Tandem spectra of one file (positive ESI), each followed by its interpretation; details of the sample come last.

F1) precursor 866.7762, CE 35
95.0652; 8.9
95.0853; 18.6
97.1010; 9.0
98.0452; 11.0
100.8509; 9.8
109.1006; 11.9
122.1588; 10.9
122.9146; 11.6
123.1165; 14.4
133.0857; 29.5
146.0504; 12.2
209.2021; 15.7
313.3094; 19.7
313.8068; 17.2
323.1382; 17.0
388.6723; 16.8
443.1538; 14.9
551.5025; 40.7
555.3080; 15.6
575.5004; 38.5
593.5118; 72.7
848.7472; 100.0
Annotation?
Ion formula probably C53H104NO7+. RT = 11.4 min

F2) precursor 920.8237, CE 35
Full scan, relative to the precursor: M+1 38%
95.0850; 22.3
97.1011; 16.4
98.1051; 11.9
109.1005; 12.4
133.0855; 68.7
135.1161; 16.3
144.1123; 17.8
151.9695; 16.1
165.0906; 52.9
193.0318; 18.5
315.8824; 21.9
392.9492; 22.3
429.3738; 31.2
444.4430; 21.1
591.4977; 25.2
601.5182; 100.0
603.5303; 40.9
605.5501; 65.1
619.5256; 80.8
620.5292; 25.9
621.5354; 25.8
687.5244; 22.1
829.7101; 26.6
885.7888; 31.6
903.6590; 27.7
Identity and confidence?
The ion is C57H110NO7+. A better scan would help confirm this. RT = 11.4 min

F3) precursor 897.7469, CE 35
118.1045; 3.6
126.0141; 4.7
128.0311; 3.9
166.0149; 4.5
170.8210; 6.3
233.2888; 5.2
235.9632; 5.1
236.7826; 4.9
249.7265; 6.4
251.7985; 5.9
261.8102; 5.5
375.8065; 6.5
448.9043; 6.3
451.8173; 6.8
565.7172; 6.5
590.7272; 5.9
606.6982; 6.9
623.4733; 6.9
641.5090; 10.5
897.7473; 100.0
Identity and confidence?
Ion formula probably C55H102NaO7+. A better scan would help confirm this. RT = 11.4 min

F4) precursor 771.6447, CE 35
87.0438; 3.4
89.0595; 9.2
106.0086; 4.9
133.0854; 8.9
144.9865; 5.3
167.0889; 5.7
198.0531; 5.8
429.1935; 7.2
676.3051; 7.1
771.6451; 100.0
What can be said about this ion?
Ion formula probably C47H88NaO6+. A better scan would help confirm this. RT = 11.4 min

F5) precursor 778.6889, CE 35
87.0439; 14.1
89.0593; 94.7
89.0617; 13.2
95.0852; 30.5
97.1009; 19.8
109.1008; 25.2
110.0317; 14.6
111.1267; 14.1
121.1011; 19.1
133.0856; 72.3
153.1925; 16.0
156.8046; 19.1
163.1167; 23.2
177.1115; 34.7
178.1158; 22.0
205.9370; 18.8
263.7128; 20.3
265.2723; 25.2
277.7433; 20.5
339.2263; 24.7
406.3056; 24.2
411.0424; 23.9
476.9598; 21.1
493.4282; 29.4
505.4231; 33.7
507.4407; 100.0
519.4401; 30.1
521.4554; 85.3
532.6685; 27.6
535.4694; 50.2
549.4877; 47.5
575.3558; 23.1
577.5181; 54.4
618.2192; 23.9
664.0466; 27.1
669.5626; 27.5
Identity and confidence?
Ion formula probably C48H92NO6+. The spectrum may be mixed. RT = 11.4 min

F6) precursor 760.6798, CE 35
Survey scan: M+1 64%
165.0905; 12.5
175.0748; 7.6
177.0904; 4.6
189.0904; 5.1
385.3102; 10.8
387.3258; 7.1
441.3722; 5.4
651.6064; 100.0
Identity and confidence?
Assigned ions: 651.6064 C45H79O2+, 385.3102 C26H41O2+, 165.0905 C10H13O2+. Likely formula C48H86O5 ([M+NH4]+, ion C48H90NO5+). RT = 11.4 min

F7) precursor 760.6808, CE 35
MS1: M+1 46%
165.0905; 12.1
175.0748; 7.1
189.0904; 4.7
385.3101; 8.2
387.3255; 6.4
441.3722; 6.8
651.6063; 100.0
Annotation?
Assigned ions: 651.6063 C45H79O2+, 165.0905 C10H13O2+. Likely formula C48H86O5 ([M+NH4]+, ion C48H90NO5+). Class: Prenol lipids. RT = 11.4 min

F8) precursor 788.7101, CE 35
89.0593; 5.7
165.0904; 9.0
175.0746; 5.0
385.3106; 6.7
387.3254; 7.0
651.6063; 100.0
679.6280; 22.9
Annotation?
Ion formula probably C50H94NO5+. A better scan would help confirm this. Some main peaks are unassigned, so the spectrum may be mixed. RT = 11.4 min

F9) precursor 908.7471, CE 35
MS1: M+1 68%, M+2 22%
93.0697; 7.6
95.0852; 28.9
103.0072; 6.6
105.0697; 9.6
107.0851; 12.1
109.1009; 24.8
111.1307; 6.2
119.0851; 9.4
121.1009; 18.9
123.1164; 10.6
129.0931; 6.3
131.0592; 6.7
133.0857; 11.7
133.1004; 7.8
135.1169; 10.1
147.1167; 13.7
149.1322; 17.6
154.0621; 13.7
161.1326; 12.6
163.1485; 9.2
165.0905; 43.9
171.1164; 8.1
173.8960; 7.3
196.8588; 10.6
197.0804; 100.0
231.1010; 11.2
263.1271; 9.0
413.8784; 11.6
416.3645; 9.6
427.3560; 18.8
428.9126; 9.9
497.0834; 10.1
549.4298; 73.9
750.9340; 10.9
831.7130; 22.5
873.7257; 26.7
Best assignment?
By mass alone: 161.1326 C12H17+, 149.1322 C11H17+, 147.1167 C11H15+, 123.1164 C9H15+, 121.1009 C9H13+, 109.1009 C8H13+, 107.0851 C8H11+, 95.0852 C7H11+. RT = 11.4 min

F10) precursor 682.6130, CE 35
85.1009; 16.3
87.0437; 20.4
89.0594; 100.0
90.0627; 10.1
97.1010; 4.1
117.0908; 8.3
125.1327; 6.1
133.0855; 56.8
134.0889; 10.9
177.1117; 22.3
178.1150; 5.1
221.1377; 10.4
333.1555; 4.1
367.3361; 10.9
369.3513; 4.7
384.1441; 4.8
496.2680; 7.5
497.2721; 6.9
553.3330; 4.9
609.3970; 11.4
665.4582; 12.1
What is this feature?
Fragment formulas: 369.3513 C27H45+, 367.3361 C27H43+, 125.1327 C9H17+, 117.0908 C6H13O2+, 87.0437 C4H7O2+, 85.1009 C6H13+. Probably CE 18:2;O, C45H76O3, as [M+NH4]+. RT = 11.4 min

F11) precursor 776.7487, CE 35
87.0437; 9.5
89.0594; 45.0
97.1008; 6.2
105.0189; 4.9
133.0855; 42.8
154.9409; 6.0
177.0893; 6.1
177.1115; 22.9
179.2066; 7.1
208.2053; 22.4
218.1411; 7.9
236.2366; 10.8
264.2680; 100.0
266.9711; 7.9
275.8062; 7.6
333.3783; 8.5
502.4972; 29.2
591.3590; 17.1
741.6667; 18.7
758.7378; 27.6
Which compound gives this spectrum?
Fragments: 758.7378 C50H96NO3+, 502.4972 C34H64NO+, 264.2680 C18H34N+, 236.2366 C16H30N+, 208.2053 C14H26N+, 87.0437 C4H7O2+. Tentatively CCCCCCCCCCCCCC=CC(O)C(COC(=O)CCCCCCCCCCCCCCC)NC(=O)CCCCCCCCCCCCCCC or a related isomer (C50H97NO4, [M+H]+). The spectrum may be mixed. RT = 11.4 min.
Ranked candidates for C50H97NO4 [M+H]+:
CCCCCCCCCCCCCC=CC(O)C(COC(=O)CCCCCCCCCCCCCCC)NC(=O)CCCCCCCCCCCCCCC 0.51
CCCCCCCCCCCCCC=CC(O)C(CO)N(C(=O)CCCCCCCCCCCCCCC)C(=O)CCCCCCCCCCCCCCC 0.04
something else 0.45

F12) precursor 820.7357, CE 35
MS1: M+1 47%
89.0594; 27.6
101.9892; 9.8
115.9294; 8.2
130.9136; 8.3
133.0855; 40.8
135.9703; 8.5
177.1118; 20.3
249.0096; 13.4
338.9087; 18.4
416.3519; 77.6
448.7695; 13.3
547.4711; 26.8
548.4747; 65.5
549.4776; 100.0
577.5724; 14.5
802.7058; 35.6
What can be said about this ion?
The ion is C51H98NO6+. A better scan would help confirm this. RT = 11.4 min

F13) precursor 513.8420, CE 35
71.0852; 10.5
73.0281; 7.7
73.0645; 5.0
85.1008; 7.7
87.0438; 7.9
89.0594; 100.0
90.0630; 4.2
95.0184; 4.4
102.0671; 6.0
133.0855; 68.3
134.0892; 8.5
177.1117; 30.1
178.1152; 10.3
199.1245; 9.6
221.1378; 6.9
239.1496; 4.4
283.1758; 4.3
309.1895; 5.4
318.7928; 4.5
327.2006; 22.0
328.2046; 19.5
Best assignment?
By mass alone: 89.0594 C4H9O2+, 87.0438 C4H7O2+, 85.1008 C6H13+, 73.0645 C4H9O+, 73.0281 C3H5O2+, 71.0852 C5H11+. Often a marker: 89.0594 (polyethylene glycol unit); isomers are possible. The spectrum may be mixed. RT = 11.4 min

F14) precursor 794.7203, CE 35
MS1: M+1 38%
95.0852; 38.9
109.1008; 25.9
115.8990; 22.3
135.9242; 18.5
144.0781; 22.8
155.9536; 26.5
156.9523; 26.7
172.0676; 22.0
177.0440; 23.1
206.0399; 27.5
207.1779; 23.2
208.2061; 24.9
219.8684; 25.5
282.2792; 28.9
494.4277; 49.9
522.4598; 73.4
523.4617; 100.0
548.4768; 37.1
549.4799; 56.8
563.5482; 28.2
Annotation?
Main product ions: 282.2792 C18H36NO+, 208.2061 C14H26N+, 109.1008 C8H13+, 95.0852 C7H11+. Ion formula probably C49H96NO6+. RT = 11.4 min

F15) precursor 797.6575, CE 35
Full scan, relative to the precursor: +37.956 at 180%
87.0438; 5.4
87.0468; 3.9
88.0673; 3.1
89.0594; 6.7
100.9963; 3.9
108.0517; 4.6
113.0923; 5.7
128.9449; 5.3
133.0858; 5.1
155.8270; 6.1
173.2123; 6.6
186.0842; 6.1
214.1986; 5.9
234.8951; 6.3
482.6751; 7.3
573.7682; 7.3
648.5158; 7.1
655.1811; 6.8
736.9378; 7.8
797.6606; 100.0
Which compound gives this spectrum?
Ion formula probably C49H90NaO6+. A better scan would help confirm this. RT = 11.4 min

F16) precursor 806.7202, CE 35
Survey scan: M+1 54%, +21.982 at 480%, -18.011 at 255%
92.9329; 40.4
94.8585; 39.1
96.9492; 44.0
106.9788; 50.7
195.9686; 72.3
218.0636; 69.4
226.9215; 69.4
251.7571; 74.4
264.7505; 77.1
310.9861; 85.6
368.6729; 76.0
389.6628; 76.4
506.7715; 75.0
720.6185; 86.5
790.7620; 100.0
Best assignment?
Ion formula probably C50H96NO6+. A better scan would help confirm this. Some main peaks are unassigned, so the spectrum may be mixed. RT = 11.4 min

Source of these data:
Sample origin: Homo sapiens
Mass spectrometer: Obitrap ID-X Tribrid
Sample: method: reversed-phase C18, positive ESI, lipidomics; clinical group: deceased body donor; time: 219 days post-mortem; material: tibial bone; decomposition stage: Skeletonised
Dataset: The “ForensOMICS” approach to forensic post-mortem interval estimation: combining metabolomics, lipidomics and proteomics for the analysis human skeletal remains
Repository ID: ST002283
